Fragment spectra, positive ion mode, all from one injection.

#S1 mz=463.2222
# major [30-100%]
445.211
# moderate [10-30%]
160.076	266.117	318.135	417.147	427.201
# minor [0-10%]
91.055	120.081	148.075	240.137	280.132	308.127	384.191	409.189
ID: Likely formula C27H30N2O5 ([M+H]+, ion C27H31N2O5+). Eluted at 143 s.

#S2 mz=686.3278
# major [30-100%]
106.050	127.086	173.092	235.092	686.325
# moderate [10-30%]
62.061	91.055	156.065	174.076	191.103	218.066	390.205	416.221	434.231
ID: Fragments with one fitting formula: 173.092 C7H13N2O3+, 106.050 C3H8NO3+, 91.055 C7H7+, 62.061 C2H8NO+. Formula: undetermined. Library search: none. Eluted at 144 s.

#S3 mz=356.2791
# major [30-100%]
84.081 [C5H10N+]	102.092 [C5H12NO+]	338.268
# moderate [10-30%]
95.086 [C7H11+]	320.258	356.279 [C20H38NO4+ (precursor)]
# minor [0-10%]
59.954	67.055 [C5H7+]	81.071 [C6H9+]	85.065 [C5H9O+]	93.070 [C7H9+]	109.102 [C8H13+]	195.082	312.249
ID: Ion formula probably C20H38NO4+. Eluted at 144 s.

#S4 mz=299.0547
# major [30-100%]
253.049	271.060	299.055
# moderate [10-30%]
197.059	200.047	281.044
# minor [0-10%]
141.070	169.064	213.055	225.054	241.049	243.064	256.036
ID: Composition C16H11O6+; not identified further. Eluted at 144 s.

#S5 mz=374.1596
# major [30-100%]
120.081 [C8H10N+]	189.078 [C11H11NO2+•]	280.133 [C18H18NO2+]	298.143
# moderate [10-30%]
91.055 [C7H7+]	161.083	252.138 [C17H18NO+]
# minor [0-10%]
117.070 [C9H9+]	160.076 [C10H10NO+]	161.059 [C10H9O2+]	207.090	207.116	251.130	265.109
ID: Likely formula C20H23NO6 ([M+H]+, ion C20H24NO6+). Eluted at 144 s.

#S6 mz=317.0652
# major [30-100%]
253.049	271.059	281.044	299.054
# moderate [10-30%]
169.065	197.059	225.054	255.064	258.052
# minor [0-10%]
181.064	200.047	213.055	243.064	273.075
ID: Composition C16H13O7+; not identified further. Eluted at 144 s.

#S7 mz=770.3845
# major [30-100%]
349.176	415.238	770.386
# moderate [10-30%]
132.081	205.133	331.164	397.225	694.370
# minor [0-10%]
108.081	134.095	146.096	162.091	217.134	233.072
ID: Fragments with one fitting formula: 132.081 C9H10N+, 108.081 C7H10N+. Formula: undetermined. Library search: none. Eluted at 146 s.

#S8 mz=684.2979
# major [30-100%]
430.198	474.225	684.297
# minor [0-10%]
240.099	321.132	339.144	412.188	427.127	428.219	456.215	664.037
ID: Tentative formulas, best first: C34H47NNaO12+ (score 0.19, explains 92%); C29H51NO15P+ (score 0.18, explains 92%). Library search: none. Eluted at 146 s.

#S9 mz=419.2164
# major [30-100%]
280.133	298.143 [C18H20NO3+]
# moderate [10-30%]
91.055 [C7H7+]	120.081 [C8H10N+]	189.079 [C11H11NO2+•]	252.138 [C17H18NO+]	374.159 [C20H24NO6+]
# minor [0-10%]
70.066 [C4H8N+]	81.071 [C6H9+]	86.097 [C5H12N+]	161.060 [C10H9O2+]	235.111	251.128 [C14H19O4+]	363.038
ID: Ion formula probably C22H31N2O6+. Eluted at 147 s.

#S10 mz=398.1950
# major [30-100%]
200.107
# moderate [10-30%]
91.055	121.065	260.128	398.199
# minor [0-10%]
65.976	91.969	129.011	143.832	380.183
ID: Fragments with one fitting formula: 121.065 C8H9O+, 91.055 C7H7+. Formula: undetermined. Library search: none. Eluted at 149 s.

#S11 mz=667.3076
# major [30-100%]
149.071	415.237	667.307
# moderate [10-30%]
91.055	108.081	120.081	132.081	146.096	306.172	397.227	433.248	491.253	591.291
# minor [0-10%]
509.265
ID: Fragments with one fitting formula: 146.096 C10H12N+, 132.081 C9H10N+, 120.081 C8H10N+, 108.081 C7H10N+, 91.055 C7H7+. Formula: undetermined. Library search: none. Eluted at 149 s.

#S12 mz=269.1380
# major [30-100%]
95.050 [C6H7O+]	111.081 [C7H11O+]	113.060 [C6H9O2+]	139.075 [C8H11O2+]	157.086 [C8H13O3+]
# moderate [10-30%]
67.055 [C5H7+]	93.070 [C7H9+]	97.065 [C6H9O+]	101.024 [C4H5O3+]	121.065 [C8H9O+]
# minor [0-10%]
55.019 [C3H3O+]	79.055 [C6H7+]	83.086 [C6H11+]	269.138 [C14H21O5+ (precursor)]
ID: Likely formula C14H20O5 ([M+H]+, ion C14H21O5+). Eluted at 150 s.
Ranked candidates for C14H20O5 [M+H]+: CC1CCC(=O)CCC(=O)OC(C)CC=CC(=O)O1 (in silico) (0.08) | Colletol, CC1CC=CC(=O)OC(C)CC(O)CC=CC(=O)O1 (0.06) | something else (0.86)

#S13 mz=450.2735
# major [30-100%]
123.092 [C7H11N2+]	450.277 [C27H36N3O3+ (precursor)]
# moderate [10-30%]
97.076 [C5H9N2+]	140.094	261.195
# minor [0-10%]
60.948	91.055 [C7H7+]	91.963	120.081 [C8H10N+]	149.105	162.091 [C10H12NO+]	163.123 [C10H15N2+]	173.039	216.103 [C13H14NO2+]
ID: Ion formula probably C27H36N3O3+. This scan alone may not settle the call. Eluted at 150 s.

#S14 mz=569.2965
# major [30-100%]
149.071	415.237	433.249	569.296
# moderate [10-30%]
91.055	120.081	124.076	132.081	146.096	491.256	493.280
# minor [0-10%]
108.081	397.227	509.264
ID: Fragments with one fitting formula: 146.096 C10H12N+, 132.081 C9H10N+, 120.081 C8H10N+, 108.081 C7H10N+, 91.055 C7H7+. Formula: undetermined. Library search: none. Eluted at 152 s.

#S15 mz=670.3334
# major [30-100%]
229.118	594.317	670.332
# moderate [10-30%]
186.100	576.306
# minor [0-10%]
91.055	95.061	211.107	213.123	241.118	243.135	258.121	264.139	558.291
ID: Fragments with one fitting formula: 95.061 C5H7N2+, 91.055 C7H7+. Formula: undetermined. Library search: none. Eluted at 152 s.

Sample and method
Organism: Solanum tuberosum
Mass spectrometer: Orbitrap
Material: tuber skin (periderm)
Extract: methanol with 1% acetic acid
Keywords: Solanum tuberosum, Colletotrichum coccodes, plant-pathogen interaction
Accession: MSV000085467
